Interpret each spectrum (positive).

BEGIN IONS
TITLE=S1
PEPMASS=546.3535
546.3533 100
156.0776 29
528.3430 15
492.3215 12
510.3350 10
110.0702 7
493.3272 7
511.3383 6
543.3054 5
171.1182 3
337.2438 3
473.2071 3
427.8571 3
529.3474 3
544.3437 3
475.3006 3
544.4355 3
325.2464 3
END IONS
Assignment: [M+H]+ of C30H47N3O6; a weak lead is His-CA, CC(CCC(=O)NC(Cc1cnc[nH]1)C(=O)O)C1CCC2C3C(O)CC4CC(O)CCC4(C)C3CC(O)C12C or something close to it. Likely class: Steroids and steroid derivatives. It comes off at 3.7 min.
Ranked candidates for C30H47N3O6 [M+H]+: His-CA, CC(CCC(=O)NC(Cc1cnc[nH]1)C(=O)O)C1CCC2C3C(O)CC4CC(O)CCC4(C)C3CC(O)C12C 11%; CC(CCC(=O)c1ncc(CC(N)C(=O)O)[nH]1)C1CCC2C3C(O)CC4CC(O)CCC4(C)C3CC(O)C12C 5%; something else 84%
Annotated peaks: 546.3533 C30H48N3O6+ (precursor); 528.3430 C30H46N3O5+; 510.3350 C30H44N3O4+; 493.3272 C27H45N2O6+; 492.3215 C30H42N3O3+; 156.0776 C6H10N3O2+

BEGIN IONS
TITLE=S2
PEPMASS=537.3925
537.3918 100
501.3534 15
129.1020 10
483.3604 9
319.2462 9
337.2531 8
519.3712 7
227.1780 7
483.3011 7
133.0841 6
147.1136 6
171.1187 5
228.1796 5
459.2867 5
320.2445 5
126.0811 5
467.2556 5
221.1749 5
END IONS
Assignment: Tentative composition C30H53N2O6+. A better scan would help confirm this. It comes off at 3.7 min.

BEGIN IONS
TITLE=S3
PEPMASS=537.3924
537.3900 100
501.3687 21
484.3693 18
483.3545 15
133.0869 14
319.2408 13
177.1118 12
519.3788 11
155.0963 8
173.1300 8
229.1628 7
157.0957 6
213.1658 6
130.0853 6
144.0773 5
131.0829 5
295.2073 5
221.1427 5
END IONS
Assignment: The ion is C30H53N2O6+. A better scan would help confirm this. It comes off at 3.7 min.

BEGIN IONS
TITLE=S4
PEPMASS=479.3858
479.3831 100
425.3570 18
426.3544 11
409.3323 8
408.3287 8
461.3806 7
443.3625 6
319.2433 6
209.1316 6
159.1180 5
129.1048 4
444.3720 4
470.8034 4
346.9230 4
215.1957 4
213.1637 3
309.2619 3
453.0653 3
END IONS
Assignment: Tentative composition C28H51N2O4+. A better scan would help confirm this. It comes off at 3.8 min.

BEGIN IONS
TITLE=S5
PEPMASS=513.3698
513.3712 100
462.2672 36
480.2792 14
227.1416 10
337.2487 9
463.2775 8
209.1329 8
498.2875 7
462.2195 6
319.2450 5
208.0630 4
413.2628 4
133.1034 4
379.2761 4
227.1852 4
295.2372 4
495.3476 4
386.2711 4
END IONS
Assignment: No formula scored well. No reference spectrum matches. It comes off at 3.8 min.

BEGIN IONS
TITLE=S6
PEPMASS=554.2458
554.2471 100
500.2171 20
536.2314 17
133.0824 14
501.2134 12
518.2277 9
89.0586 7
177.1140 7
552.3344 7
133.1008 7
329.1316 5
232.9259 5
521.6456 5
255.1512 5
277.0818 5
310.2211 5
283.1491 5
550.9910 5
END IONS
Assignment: Low-mass fragments fit 133.1008 C10H13+. No formula scored well. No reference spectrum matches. It comes off at 3.8 min.

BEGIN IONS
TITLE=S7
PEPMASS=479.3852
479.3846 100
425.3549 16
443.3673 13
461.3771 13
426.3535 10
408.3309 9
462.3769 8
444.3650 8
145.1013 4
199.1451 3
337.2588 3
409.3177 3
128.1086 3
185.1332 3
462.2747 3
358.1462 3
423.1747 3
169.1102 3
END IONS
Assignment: [M+H]+ of C28H50N2O4; a weak lead is Putrescine-CA, CC(CCC(=O)NCCCCN)C1CCC2C3C(O)CC4CC(O)CCC4(C)C3CC(O)C12C or something close to it. It comes off at 3.8 min.

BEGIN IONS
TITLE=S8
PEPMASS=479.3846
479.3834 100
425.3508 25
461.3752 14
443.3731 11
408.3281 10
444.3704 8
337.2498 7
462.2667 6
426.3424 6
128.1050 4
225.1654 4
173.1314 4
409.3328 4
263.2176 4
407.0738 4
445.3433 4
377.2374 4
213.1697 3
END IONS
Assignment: [M+H]+ of C28H50N2O4; a weak lead is Putrescine-CA, CC(CCC(=O)NCCCCN)C1CCC2C3C(O)CC4CC(O)CCC4(C)C3CC(O)C12C or something close to it. Likely class: Steroids and steroid derivatives. It comes off at 3.8 min.
Ranked candidates: Putrescine-CA, CC(CCC(=O)NCCCCN)C1CCC2C3C(O)CC4CC(O)CCC4(C)C3CC(O)C12C as [M+H]+ 15%; CC(CCC(=O)NCCN(C)C)C1CCC2C3C(O)CC4CC(O)CCC4(C)C3CC(O)C12C as [M+H]+ 7%; CC(CCC(=O)NCC1CC1)C1CCC2C3C(O)CC4CC(O)CCC4(C)C3CC(O)C12C as [M+NH4]+ 6%; CC(CCC(=O)NCCCCN)C1CCC2C3C(O)C(O)C4CC(O)CCC4(C)C3CCC12C as [M+H]+ (in silico) 3%; something else 69%
Annotated peaks: 479.3834 C28H51N2O4+ (precursor); 461.3752 C28H49N2O3+; 445.3433 C27H45N2O3+; 444.3704 C28H48N2O2+•; 408.3281 C28H42NO+; 337.2498 C19H33N2O3+

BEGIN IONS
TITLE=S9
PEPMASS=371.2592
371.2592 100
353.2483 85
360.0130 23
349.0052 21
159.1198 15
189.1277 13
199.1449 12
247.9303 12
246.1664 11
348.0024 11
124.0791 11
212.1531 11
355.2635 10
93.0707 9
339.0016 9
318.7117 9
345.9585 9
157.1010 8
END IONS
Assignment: Tentative composition C24H35O3+. It comes off at 3.8 min.

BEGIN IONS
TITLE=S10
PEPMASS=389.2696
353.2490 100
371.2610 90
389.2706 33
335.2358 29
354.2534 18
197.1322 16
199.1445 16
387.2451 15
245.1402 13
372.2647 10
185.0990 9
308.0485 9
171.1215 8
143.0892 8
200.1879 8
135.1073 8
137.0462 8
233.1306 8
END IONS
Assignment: Likely formula C24H36O4 ([M+H]+, ion C24H37O4+). It comes off at 3.8 min.

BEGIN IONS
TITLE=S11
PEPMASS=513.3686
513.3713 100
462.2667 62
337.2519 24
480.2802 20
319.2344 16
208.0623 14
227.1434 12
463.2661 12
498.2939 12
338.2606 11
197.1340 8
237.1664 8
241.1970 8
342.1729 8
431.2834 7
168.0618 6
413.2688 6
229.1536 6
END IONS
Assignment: Tentative composition C31H49N2O4+. It comes off at 3.8 min.

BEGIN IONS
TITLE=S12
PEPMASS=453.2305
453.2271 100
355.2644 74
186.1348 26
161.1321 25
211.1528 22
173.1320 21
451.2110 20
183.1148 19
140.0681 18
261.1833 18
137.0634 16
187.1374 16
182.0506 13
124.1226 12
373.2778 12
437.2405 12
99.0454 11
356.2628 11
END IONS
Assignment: Low-mass fragments fit 173.1320 C13H17+, 161.1321 C12H17+. No formula scored well. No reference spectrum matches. It comes off at 3.8 min.

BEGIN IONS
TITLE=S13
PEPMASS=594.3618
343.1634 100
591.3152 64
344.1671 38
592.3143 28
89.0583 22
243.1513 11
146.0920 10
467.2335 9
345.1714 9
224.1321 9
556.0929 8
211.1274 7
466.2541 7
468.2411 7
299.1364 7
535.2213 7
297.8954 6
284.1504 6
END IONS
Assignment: Low-mass fragments fit 146.0920 C5H12N3O2+. No formula scored well. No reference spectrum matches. It comes off at 3.8 min.

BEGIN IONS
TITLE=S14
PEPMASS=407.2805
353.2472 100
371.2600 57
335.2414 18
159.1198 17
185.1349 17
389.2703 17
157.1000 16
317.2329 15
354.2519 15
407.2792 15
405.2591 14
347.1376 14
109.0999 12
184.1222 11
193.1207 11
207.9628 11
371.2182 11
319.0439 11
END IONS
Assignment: Likely formula C24H38O5 ([M+H]+, ion C24H39O5+). Likely class: Steroids and steroid derivatives. It comes off at 3.9 min.
Annotated peaks: 407.2792 C24H39O5+ (precursor); 389.2703 C24H37O4+; 371.2600 C24H35O3+; 353.2472 C24H33O2+; 317.2329 C17H33O5+

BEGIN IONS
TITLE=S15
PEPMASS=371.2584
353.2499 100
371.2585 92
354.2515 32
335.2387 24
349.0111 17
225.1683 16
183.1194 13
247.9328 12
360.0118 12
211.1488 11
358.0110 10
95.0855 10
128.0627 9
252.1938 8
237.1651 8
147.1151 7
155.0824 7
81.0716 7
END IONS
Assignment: The ion is C24H35O3+. It comes off at 3.9 min.

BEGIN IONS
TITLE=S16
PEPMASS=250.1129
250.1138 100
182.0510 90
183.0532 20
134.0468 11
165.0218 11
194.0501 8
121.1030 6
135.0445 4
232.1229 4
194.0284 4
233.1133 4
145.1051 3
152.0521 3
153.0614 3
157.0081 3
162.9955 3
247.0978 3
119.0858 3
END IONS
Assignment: Tentative composition C11H16N5S+. A better scan would help confirm this. It comes off at 3.9 min.

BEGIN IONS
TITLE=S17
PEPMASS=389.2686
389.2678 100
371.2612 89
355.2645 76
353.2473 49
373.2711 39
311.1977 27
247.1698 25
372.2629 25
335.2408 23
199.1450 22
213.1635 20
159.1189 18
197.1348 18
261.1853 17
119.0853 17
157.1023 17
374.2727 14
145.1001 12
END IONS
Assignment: The ion is C24H37O4+. A better scan would help confirm this. It comes off at 3.9 min.

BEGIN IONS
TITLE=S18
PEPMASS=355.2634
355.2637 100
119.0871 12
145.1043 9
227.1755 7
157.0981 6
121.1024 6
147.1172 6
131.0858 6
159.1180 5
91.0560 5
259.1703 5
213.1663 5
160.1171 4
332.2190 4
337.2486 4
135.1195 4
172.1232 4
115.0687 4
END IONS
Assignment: The ion is C24H35O2+. It comes off at 3.9 min.

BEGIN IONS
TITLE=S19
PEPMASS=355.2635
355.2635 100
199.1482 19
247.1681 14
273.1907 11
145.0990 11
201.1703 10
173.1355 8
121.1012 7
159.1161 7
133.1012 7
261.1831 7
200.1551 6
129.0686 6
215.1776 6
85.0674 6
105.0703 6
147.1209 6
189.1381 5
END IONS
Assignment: The ion is C24H35O2+. It comes off at 4.0 min.

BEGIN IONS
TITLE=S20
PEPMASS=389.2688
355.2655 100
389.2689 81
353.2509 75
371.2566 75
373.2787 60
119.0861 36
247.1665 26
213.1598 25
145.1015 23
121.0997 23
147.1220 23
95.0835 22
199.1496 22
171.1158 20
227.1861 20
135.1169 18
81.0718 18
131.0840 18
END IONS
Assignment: The ion is C24H37O4+. It comes off at 4.0 min.

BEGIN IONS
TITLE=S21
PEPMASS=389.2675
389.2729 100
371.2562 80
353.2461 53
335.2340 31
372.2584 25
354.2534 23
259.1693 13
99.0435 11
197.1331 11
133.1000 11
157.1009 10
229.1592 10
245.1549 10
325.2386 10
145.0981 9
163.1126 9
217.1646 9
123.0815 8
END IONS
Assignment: Precursor loses H2O to 371.2562, 2 H2O to 353.2461. Low-mass fragments fit 163.1126 C11H15O+, 157.1009 C12H13+. No formula scored well. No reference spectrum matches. It comes off at 4.0 min.

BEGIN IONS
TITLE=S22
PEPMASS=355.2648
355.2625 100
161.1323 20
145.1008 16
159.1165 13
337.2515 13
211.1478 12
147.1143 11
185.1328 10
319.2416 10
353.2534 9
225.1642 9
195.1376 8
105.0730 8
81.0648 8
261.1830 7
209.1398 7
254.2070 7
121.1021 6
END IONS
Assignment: The ion is C24H35O2+. A better scan would help confirm this. It comes off at 4.0 min.

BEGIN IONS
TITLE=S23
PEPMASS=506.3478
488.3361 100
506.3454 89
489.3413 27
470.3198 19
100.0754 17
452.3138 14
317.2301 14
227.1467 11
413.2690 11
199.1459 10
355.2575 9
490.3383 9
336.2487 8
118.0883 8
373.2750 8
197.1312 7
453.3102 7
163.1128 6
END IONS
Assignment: Likely formula C29H47NO6 ([M+H]+, ion C29H48NO6+). It comes off at 4.0 min.
Annotated peaks: 506.3454 C29H48NO6+ (precursor); 488.3361 C29H46NO5+; 452.3138 C26H44O6+•; 413.2690 C26H37O4+; 373.2750 C24H37O3+; 163.1128 C11H15O+; 100.0754 C5H10NO+

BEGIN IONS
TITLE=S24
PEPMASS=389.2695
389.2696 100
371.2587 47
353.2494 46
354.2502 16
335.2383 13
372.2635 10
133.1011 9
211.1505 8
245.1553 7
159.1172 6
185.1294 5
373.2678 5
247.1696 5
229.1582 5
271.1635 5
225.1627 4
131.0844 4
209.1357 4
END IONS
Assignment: The ion is C24H37O4+. A better scan would help confirm this. It comes off at 4.1 min.
Annotated peaks: 389.2696 C24H37O4+ (precursor); 371.2587 C24H35O3+; 353.2494 C24H33O2+; 335.2383 C24H31O+; 247.1696 C16H23O2+; 229.1582 C16H21O+; 159.1172 C12H15+; 133.1011 C10H13+

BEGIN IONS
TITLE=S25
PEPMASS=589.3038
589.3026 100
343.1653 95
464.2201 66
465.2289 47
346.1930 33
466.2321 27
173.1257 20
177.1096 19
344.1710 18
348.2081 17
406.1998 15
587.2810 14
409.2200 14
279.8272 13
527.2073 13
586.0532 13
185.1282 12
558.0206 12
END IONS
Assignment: Tentative composition C33H41N4O6+. Likely class: Tetrapyrroles and derivatives. It comes off at 4.1 min.
Ranked candidates for C33H40N4O6 [M+H]+: C=CC1=C(C)C(CC2=NC(=Cc3[nH]c(CC4NC(=O)C(C)=C4CC)c(C)c3CCC(=O)O)C(CCC(=O)O)=C2C)NC1=O 39%; something else 61%
Annotated peaks: 589.3026 C33H41N4O6+ (precursor); 466.2321 C26H32N3O5+; 465.2289 C28H33O6+; 409.2200 C20H31N3O6+•; 348.2081 C22H26N3O+; 343.1653 C19H23N2O4+; 185.1282 C9H17N2O2+

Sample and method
Sample origin: Homo sapiens
MS platform: impact
Clinical group: healthy
Time: day 6
Extract: ethanol-water (9:1)
Material: feces
Method: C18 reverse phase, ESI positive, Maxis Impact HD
Dataset: Malawi Legume Study
Repository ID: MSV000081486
